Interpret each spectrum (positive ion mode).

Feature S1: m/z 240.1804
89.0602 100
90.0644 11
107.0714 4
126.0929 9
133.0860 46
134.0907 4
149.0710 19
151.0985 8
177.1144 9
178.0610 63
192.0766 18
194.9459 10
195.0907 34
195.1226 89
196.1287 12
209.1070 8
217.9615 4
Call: Ion C10H26NO5+, likely [M+NH4]+ of C10H22O5; structure open. Eluted at 0.6 min.

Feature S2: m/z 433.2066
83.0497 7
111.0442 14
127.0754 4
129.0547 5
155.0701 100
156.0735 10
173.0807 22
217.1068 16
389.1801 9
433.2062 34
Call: Tentatively 1,4,7,14,17,20-hexaoxacyclohexacosane-8,13,21,26-tetrone, O=C1CCCCC(=O)OCCOCCOC(=O)CCCCC(=O)OCCOCCO1 (C20H32O10, [M+H]+). Class: Carboxylic acids and derivatives. Eluted at 0.6 min.
Structure candidates for C20H32O10 [M+H]+, most likely first: 1,4,7,14,17,20-hexaoxacyclohexacosane-8,13,21,26-tetrone, O=C1CCCCC(=O)OCCOCCOC(=O)CCCCC(=O)OCCOCCO1: 67%; other: 33%
Peak assignments: 83.0497 C5H7O+; 111.0442 C6H7O2+; 127.0754 C7H11O2+; 129.0547 C6H9O3+; 217.1068 C10H17O5+; 389.1801 C18H29O9+ loss of C2H4O; 433.2062 precursor

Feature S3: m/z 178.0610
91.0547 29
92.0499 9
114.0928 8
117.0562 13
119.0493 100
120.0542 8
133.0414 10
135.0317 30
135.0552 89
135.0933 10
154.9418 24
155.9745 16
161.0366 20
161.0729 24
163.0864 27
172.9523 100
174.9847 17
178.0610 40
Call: Composition C8H8N3O2+; not identified further. Eluted at 0.6 min.

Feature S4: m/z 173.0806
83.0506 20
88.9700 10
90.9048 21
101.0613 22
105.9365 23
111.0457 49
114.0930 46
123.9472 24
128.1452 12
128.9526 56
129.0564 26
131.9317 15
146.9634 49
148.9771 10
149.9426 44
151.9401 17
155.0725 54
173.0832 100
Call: Ion formula probably C8H13O4+. May be an in-source fragment. Much of the strong signal is not assigned to this ion. Eluted at 0.6 min.

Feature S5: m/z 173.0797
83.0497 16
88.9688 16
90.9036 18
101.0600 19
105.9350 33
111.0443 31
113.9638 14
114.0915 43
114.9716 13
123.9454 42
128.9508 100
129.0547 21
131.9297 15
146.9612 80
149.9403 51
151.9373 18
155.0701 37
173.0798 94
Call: Composition C8H13O4+; not identified further. A better scan would help confirm this. Much of the strong signal is not assigned to this ion. Eluted at 0.5 min.

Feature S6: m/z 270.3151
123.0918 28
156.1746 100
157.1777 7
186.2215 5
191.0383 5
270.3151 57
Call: Ion formula probably C18H40N+. Eluted at 0.6 min.
Structure candidates for C18H40N [M]+, most likely first: dihexyl(dipropyl)azanium, CCCCCC[N+](CCC)(CCC)CCCCCC: 27%; other: 73%
Peak assignments: 156.1746 C10H22N+; 186.2215 C12H28N+ loss of C6H12; 270.3151 precursor

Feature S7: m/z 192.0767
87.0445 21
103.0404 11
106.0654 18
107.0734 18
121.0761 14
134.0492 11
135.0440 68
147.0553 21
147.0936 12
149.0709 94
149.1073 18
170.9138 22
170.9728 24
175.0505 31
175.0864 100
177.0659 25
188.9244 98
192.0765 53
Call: Ion C9H10N3O2+, likely [M+H]+ of C9H9N3O2; structure open. Eluted at 0.6 min.
Peak assignments: 87.0445 C4H7O2+; 106.0654 C7H8N+ loss of C2H2N2O2; 121.0761 C7H9N2+ loss of C2HNO2; 135.0440 C8H7O2+ loss of CH3N3; 147.0553 C8H7N2O+ loss of CH3NO; 149.0709 C8H9N2O+ loss of HNCO; 175.0505 C9H7N2O2+ loss of NH3; 192.0765 precursor

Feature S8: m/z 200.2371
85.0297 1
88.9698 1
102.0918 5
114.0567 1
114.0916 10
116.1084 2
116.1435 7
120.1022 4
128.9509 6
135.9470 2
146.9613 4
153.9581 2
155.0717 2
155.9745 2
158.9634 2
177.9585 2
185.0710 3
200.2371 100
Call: Composition C13H30N+; not identified further. A better scan would help confirm this. Eluted at 0.6 min.

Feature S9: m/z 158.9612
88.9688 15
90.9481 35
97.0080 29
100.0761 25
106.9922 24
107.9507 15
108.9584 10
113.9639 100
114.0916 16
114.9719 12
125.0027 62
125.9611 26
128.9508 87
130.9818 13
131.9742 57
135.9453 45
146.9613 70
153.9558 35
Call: Likely inorganic or metal-containing ion. Eluted at 0.5 min.

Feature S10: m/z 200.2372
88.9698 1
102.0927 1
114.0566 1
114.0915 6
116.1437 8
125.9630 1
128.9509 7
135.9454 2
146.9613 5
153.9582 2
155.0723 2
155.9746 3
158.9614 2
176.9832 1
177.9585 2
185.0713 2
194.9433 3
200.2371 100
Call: Ion formula probably C13H30N+. A better scan would help confirm this. Eluted at 0.7 min.

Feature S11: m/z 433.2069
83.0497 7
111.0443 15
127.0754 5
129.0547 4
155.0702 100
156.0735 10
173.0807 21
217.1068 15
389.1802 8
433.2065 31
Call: Tentatively 1,4,7,14,17,20-hexaoxacyclohexacosane-8,13,21,26-tetrone, O=C1CCCCC(=O)OCCOCCOC(=O)CCCCC(=O)OCCOCCO1 (C20H32O10, [M+H]+). Eluted at 0.5 min.
Structure candidates for C20H32O10 [M+H]+, most likely first: 1,4,7,14,17,20-hexaoxacyclohexacosane-8,13,21,26-tetrone, O=C1CCCCC(=O)OCCOCCOC(=O)CCCCC(=O)OCCOCCO1: 67%; other: 33%
Peak assignments: 83.0497 C5H7O+; 111.0443 C6H7O2+; 127.0754 C7H11O2+; 129.0547 C6H9O3+; 217.1068 C10H17O5+; 389.1802 C18H29O9+ loss of C2H4O; 433.2065 precursor

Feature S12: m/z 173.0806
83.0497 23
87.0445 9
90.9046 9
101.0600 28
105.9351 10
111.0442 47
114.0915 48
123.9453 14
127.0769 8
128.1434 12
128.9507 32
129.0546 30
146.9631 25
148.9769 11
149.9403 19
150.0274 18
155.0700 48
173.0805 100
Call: Composition C8H13O4+; not identified further. May be an in-source fragment. Eluted at 0.7 min.

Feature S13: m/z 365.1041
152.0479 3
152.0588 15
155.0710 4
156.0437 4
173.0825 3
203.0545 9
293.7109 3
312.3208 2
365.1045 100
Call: Ion formula probably C12H22NaO11+. A better scan would help confirm this. Eluted at 0.6 min.

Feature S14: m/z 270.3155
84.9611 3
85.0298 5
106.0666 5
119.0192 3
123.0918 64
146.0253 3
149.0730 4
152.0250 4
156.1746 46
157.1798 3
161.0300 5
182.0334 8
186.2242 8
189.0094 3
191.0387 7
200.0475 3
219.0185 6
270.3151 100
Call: Ion formula probably C18H40N+. Eluted at 0.5 min.

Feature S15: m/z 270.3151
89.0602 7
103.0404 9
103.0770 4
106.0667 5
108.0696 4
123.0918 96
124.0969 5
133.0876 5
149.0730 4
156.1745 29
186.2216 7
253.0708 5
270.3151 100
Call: Ion formula probably C18H40N+. A better scan would help confirm this. Eluted at 0.7 min.

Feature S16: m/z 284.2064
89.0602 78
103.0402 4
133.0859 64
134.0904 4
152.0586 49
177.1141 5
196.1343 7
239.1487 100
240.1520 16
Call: Ion formula probably C12H30NO6+. Eluted at 0.7 min.
Structure candidates for C12H26O6 [M+NH4]+, most likely first: 3,6,9,12,15-Pentaoxaheptadecan-1-ol, CCOCCOCCOCCOCCOCCO: 26%; other: 74%
Peak assignments: 89.0602 C4H9O2+; 103.0402 C4H7O3+; 196.1343 C11H18NO2+ loss of CH12O4; 239.1487 C10H23O6+ loss of C2H7N

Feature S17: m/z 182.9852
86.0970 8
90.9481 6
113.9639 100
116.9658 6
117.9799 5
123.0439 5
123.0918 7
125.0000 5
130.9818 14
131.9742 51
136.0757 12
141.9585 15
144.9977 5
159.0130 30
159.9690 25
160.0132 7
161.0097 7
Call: Likely inorganic or metal-containing ion. Eluted at 0.5 min.

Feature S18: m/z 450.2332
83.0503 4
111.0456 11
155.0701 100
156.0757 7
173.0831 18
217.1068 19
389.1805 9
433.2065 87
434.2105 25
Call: [M+NH4]+ of C20H32O10, probably 1,4,7,14,17,20-hexaoxacyclohexacosane-8,13,21,26-tetrone, O=C1CCCCC(=O)OCCOCCOC(=O)CCCCC(=O)OCCOCCO1. Eluted at 0.6 min.
Structure candidates for C20H32O10 [M+NH4]+, most likely first: 1,4,7,14,17,20-hexaoxacyclohexacosane-8,13,21,26-tetrone, O=C1CCCCC(=O)OCCOCCOC(=O)CCCCC(=O)OCCOCCO1: 74%; other: 26%
Peak assignments: 83.0503 C5H7O+; 111.0456 C6H7O2+; 217.1068 C10H17O5+; 389.1805 C18H29O9+ loss of C2H7NO; 433.2065 C20H33O10+ loss of NH3

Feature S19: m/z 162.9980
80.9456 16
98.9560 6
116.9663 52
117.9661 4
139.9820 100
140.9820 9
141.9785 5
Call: Likely inorganic or metal-containing ion. Eluted at 0.7 min.

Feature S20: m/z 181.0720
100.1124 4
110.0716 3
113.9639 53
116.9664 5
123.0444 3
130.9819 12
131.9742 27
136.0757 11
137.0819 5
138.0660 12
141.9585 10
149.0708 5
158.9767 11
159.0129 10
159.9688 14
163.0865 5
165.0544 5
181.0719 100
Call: Ion C7H9N4O2+, likely [M+H]+ of C7H8N4O2; structure open. Much of the strong signal is not assigned to this ion. Eluted at 0.6 min.

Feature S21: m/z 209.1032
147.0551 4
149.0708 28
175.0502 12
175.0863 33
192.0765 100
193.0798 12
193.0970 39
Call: Ion C9H13N4O2+, likely [M+H]+ of C9H12N4O2; structure open. Eluted at 0.6 min.
Structure candidates for C9H12N4O2 [M+H]+, most likely first: [3-(carbamoylamino)-4-methylphenyl]urea, Cc1ccc(NC(N)=O)cc1NC(N)=O: 41%; [3-(carbamoylamino)-2-methylphenyl]urea, Cc1c(NC(N)=O)cccc1NC(N)=O: 3%; other: 56%
Peak assignments: 147.0551 C8H7N2O+ loss of CH6N2O; 149.0708 C8H9N2O+ loss of CH4N2O; 192.0765 C9H10N3O2+ loss of NH3

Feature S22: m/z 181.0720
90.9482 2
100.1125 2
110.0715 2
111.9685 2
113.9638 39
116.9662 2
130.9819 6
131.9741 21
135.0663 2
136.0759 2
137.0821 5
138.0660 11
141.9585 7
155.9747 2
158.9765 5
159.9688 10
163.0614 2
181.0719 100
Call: Composition C7H9N4O2+; not identified further. Eluted at 0.7 min.

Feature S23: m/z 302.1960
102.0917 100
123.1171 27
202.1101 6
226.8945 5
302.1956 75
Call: Tentatively CC1(C)CC(OC(=O)CCC(=O)O)CC(C)(C)N1CCO (C15H27NO5, [M+H]+). Eluted at 0.7 min.
Structure candidates for C15H27NO5 [M+H]+, most likely first: CC1(C)CC(OC(=O)CCC(=O)O)CC(C)(C)N1CCO: 65%; CC1(C)CC(O)CC(C)(C)N1CCOC(=O)CCC(=O)O: 5%; CCON1C(C)(C)CC(OC(=O)CCC(=O)O)CC1(C)C: 4%; CC(O)N1C(C)(C)CC(OC(=O)CCC(=O)O)CC1(C)C: 3%; other: 23%
Peak assignments: 102.0917 C5H12NO+; 123.1171 C9H15+; 202.1101 C9H16NO4+; 302.1956 precursor

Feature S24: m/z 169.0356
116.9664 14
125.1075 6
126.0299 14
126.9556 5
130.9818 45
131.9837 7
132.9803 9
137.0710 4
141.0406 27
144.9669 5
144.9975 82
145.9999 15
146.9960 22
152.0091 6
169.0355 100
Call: Composition C5H5N4O3+; not identified further. Eluted at 0.5 min.

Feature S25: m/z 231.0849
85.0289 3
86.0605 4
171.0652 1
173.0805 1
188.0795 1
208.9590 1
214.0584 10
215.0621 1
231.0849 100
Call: Ion formula probably C9H12N4NaO2+. A better scan would help confirm this. Eluted at 0.7 min.
Peak assignments: 85.0289 C4H5O2+; 86.0605 C4H8NO+; 171.0652 C7H8N4Na+ loss of C2H4O2; 188.0795 C8H11N3NaO+ loss of HNCO; 214.0584 C9H9N3NaO2+ loss of NH3; 231.0849 precursor

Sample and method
Organism or sample type: Homo sapiens
Instrument: Q Exactive
Preparation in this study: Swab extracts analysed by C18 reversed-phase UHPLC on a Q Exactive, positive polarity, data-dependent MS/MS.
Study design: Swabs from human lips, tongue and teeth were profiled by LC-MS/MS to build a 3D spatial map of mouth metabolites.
Material: mouth swab
Method: C18 RP-UHPLC, Q Exactive, positive mode
Data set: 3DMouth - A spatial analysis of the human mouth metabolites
